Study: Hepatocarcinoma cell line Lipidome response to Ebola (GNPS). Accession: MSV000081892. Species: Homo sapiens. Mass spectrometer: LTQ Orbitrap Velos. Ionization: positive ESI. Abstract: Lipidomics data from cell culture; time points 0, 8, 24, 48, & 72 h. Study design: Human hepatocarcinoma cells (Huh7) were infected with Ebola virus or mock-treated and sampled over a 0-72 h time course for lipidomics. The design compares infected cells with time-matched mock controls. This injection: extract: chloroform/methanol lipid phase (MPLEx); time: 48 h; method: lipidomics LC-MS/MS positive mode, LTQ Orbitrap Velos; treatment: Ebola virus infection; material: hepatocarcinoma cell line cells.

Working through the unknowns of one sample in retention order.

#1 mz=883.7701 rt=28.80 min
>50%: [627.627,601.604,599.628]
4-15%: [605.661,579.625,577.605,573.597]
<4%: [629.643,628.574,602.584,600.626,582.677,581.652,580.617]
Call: The ion is C55H104NaO6+. This scan alone may not settle the call.

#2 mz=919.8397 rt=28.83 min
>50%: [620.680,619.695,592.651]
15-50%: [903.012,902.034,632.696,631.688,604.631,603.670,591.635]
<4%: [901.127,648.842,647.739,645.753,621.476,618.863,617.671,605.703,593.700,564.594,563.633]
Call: Tentative composition C57H111N2O6+. This ion alone may not settle the call.

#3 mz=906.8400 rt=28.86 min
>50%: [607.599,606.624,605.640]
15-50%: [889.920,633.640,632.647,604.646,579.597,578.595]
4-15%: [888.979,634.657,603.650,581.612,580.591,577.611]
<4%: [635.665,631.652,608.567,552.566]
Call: Tentative composition C57H110NO6+. What was isolated is the M+2 isotope of that ion.
